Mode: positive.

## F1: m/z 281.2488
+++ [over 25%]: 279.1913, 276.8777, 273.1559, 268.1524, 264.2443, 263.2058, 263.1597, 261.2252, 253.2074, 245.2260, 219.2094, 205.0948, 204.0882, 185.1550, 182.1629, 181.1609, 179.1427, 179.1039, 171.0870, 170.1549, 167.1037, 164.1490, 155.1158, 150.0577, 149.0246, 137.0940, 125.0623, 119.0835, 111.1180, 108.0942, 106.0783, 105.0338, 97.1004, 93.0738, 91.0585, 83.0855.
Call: Best ion formula, uncertain: C18H33O2+. This scan alone may not settle the call. Much of the strong signal is not assigned to this ion. Retention 5.7 min.

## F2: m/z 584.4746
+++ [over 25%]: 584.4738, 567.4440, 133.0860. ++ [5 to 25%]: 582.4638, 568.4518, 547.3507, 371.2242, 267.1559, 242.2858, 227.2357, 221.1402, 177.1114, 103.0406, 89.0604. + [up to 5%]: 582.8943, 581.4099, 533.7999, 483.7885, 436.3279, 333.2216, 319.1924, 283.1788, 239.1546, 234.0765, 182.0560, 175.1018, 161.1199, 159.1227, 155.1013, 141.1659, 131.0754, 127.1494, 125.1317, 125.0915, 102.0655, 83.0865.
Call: Best ion formula, uncertain: C30H66NO9+. Retention 6.9 min.

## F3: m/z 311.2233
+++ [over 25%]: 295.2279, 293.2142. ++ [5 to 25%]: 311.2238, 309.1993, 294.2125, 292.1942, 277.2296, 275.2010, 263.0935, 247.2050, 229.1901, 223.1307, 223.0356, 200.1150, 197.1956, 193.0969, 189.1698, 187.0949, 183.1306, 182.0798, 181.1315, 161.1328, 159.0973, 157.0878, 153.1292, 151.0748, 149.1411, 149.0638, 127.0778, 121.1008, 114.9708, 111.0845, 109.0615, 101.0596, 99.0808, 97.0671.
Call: Composition C18H31O4+; not identified further. This scan alone may not settle the call. Retention 5.7 min.

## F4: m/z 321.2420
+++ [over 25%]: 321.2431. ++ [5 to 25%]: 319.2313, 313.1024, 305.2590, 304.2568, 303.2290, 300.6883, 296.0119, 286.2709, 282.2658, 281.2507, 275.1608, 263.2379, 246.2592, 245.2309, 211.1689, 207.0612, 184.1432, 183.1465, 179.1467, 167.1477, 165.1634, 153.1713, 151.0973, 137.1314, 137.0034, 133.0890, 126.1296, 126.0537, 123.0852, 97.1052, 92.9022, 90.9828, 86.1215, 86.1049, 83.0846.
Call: Best ion formula, uncertain: C20H33O3+. Retention 6.3 min.

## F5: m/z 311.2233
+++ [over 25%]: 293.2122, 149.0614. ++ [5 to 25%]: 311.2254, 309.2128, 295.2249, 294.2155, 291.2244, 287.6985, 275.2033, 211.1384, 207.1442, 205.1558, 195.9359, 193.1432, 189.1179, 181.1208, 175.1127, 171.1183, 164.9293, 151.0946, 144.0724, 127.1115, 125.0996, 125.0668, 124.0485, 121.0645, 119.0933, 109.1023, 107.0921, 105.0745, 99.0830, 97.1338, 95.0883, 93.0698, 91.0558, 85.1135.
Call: Best ion formula, uncertain: C18H31O4+. Retention 5.7 min.

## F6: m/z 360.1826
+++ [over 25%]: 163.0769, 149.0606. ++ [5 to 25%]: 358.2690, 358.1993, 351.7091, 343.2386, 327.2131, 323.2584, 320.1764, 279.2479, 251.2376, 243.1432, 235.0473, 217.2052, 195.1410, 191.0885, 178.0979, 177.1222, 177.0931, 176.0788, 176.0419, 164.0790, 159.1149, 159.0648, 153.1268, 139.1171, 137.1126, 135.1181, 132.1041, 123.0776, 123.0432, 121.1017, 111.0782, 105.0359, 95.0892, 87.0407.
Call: Composition C20H26NO5+; not identified further. This scan alone may not settle the call. Retention 5.7 min.

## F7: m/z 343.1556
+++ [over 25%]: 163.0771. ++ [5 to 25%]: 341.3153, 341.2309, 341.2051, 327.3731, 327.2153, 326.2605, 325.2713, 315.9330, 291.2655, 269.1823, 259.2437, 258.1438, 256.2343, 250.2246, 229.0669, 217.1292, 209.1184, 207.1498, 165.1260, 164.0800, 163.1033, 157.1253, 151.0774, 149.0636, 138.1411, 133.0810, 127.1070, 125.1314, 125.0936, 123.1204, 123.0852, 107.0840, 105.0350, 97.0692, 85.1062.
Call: Best ion formula, uncertain: C20H23O5+. Much of the strong signal is not assigned to this ion. Retention 5.8 min.

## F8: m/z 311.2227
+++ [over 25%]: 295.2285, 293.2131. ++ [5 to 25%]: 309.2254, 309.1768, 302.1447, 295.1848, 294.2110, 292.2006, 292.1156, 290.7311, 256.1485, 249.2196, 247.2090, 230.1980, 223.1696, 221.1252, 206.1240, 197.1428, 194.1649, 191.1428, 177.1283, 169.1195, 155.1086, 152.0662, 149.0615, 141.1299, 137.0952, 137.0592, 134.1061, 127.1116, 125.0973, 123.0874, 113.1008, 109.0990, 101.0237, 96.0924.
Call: Best ion formula, uncertain: C18H31O4+. Retention 5.7 min.

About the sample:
Source: Homo sapiens
Mass spectrometer: maXis
Study design: Surface skin metabolomics of surfers sampled at different body sites, plus a surfboard sample. Volunteers were each swabbed at nine body sites. The design allows comparison of body sites.
Preparation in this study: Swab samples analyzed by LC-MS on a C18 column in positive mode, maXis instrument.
This injection: material: skin swab, foot; method: C18 column, positive mode, maXis
Title: Surferbiome London
Keywords: surferbiome, american gut
